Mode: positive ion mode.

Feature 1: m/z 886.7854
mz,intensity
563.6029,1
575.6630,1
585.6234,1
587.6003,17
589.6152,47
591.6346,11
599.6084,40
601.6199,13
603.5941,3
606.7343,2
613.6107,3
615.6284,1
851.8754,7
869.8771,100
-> Tentative composition C56H104NO6+. It comes off at 27.6 min.

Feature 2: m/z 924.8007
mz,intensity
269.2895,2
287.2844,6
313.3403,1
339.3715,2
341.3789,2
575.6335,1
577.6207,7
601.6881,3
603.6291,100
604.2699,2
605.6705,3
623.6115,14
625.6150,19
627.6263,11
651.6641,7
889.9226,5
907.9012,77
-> Tentative composition C59H106NO6+. It comes off at 27.7 min.

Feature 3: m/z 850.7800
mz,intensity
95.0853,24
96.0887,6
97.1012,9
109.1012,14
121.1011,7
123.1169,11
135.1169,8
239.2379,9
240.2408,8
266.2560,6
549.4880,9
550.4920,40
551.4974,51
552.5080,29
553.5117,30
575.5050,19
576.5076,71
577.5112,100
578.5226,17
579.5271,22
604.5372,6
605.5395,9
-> Tentative composition C53H102NO6+. The selected precursor is its M+2 isotope peak. It comes off at 27.7 min.

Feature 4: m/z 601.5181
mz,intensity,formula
93.0697,19,C7H9+
95.0854,71,C7H11+
97.1010,22,C7H13+
107.0855,18,C8H11+
109.1012,48,C8H13+
111.1168,10,C8H15+
121.1013,39,C9H13+
123.1170,28,C9H15+
133.1013,11,C10H13+
135.1170,36,C10H15+
137.1328,15,C10H17+
147.1171,11,C11H15+
149.1327,21,C11H17+
161.1327,10,C12H17+
163.1484,13,C12H19+
175.1483,9,C13H19+
245.2267,9,C18H29+
247.2423,11,C18H31+
263.2374,27,C18H31O+
265.2530,20,C18H33O+
545.4938,9,C36H65O3+ (C3H4O lost)
601.5200,100,C39H69O4+ precursor
-> Tentative composition C39H69O4+. It comes off at 27.7 min.

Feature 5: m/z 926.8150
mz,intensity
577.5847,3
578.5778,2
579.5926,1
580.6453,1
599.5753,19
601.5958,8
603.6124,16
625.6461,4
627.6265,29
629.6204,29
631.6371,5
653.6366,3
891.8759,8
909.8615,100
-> Tentative composition C59H108NO6+. This scan alone may not settle the call. Some main peaks are unassigned, so the spectrum may be mixed. It comes off at 27.9 min.

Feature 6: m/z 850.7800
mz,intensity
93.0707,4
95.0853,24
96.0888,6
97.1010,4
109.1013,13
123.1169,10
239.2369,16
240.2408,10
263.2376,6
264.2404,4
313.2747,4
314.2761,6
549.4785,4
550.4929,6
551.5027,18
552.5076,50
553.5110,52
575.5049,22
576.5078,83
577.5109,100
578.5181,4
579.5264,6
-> Tentative composition C53H102NO6+. The selected precursor is its M+2 isotope peak. It comes off at 27.9 min.

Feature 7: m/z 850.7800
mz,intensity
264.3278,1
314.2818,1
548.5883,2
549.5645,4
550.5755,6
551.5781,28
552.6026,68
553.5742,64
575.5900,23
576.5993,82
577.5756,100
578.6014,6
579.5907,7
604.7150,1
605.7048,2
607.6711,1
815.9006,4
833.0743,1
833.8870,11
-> Tentative composition C53H102NO6+. The selected precursor is its M+2 isotope peak. It comes off at 27.9 min.

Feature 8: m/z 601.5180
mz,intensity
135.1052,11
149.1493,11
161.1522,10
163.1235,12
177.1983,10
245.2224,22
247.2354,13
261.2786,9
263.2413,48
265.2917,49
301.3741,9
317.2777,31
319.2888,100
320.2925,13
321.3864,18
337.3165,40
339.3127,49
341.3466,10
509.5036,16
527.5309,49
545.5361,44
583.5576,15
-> Tentative composition C39H69O4+. It comes off at 27.9 min.

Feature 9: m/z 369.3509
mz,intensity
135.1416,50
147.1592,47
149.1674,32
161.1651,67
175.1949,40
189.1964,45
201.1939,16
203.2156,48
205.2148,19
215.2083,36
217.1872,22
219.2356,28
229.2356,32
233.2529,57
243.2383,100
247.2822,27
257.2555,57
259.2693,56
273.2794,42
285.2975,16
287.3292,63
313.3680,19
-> Ion formula C27H45+; adduct and structure open. This scan alone may not settle the call. Some main peaks are unassigned, so the spectrum may be mixed. It comes off at 27.9 min.

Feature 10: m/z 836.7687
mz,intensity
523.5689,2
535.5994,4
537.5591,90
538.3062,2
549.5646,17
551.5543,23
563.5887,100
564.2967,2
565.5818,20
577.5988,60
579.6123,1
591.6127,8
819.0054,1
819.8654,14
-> Tentative composition C52H102NO6+. This scan alone may not settle the call. It comes off at 28.0 min.

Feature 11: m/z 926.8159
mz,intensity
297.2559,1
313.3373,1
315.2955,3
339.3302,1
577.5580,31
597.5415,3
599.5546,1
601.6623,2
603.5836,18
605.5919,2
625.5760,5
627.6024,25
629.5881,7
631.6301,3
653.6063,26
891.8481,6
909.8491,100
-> Tentative composition C59H108NO6+. Some main peaks are unassigned, so the spectrum may be mixed. It comes off at 28.0 min.

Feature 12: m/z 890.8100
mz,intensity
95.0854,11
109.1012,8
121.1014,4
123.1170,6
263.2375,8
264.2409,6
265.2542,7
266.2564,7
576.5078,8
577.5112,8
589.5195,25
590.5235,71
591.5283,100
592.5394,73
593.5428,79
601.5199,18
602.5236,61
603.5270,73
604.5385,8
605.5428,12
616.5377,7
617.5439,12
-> Tentative composition C56H106NO6+. The selected precursor is its M+2 isotope peak. It comes off at 28.0 min.

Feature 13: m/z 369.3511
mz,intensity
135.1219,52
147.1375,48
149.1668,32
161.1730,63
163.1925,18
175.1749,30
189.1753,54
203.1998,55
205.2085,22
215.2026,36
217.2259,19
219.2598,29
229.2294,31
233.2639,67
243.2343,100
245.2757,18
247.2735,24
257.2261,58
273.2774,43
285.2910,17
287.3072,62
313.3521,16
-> Tentative composition C27H45+. This scan alone may not settle the call. Some main peaks are unassigned, so the spectrum may be mixed. It comes off at 28.1 min.

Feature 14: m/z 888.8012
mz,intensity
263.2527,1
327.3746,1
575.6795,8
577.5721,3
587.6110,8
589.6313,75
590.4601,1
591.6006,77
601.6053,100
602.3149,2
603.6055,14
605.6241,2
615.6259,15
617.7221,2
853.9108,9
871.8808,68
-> Tentative composition C56H106NO6+. It comes off at 28.1 min.

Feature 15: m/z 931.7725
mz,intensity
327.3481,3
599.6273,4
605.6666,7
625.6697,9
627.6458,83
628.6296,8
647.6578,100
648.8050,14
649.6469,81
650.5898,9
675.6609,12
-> Ion formula C59H104NaO6+; adduct and structure open. This scan alone may not settle the call. It comes off at 28.1 min.

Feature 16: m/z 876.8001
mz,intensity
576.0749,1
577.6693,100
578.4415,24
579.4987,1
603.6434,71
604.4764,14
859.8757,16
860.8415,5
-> Ion formula C55H106NO6+; adduct and structure open. This scan alone may not settle the call. It comes off at 28.1 min.

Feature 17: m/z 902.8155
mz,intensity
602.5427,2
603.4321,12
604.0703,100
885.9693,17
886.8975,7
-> Ion formula C57H108NO6+; adduct and structure open. Some main peaks are unassigned, so the spectrum may be mixed. It comes off at 28.1 min.

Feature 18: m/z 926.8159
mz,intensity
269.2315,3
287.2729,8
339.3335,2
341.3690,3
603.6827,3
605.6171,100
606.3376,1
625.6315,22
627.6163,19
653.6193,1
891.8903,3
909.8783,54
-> Tentative composition C59H108NO6+. This scan alone may not settle the call. It comes off at 28.2 min.

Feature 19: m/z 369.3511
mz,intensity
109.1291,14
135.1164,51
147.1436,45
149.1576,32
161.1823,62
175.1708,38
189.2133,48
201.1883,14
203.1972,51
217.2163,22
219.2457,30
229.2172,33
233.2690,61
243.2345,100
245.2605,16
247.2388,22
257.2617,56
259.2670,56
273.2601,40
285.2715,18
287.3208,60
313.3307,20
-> Ion formula C27H45+; adduct and structure open. This scan alone may not settle the call. Some main peaks are unassigned, so the spectrum may be mixed. It comes off at 28.2 min.

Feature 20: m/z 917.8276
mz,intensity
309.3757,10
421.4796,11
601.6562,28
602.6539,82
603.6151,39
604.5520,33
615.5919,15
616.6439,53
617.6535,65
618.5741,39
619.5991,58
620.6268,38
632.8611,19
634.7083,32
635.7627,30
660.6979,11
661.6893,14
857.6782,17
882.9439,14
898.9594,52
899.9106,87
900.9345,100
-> Tentative composition C57H109N2O6+. This scan alone may not settle the call. It comes off at 28.2 min.

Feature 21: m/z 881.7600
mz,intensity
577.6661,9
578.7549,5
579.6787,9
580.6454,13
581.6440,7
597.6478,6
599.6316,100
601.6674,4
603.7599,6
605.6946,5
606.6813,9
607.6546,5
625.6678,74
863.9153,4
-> Ion formula C55H102NaO6+; adduct and structure open. This scan alone may not settle the call. It comes off at 28.2 min.

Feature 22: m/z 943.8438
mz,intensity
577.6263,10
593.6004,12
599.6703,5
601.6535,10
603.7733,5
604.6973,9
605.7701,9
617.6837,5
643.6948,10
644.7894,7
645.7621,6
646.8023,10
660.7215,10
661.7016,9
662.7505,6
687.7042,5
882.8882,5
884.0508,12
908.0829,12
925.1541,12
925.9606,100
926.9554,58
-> Tentative composition C59H111N2O6+. This ion alone may not settle the call. It comes off at 28.2 min.

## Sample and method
Species: Homo sapiens
Acquired on: LTQ Velos ETD
Preparation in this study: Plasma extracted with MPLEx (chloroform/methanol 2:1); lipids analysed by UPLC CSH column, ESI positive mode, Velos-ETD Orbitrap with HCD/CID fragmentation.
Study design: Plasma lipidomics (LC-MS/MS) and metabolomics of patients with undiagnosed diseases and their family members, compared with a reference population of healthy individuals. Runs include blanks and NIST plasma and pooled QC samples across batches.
Material: blood plasma
Method: LC-MS/MS lipidomics, positive mode
Title: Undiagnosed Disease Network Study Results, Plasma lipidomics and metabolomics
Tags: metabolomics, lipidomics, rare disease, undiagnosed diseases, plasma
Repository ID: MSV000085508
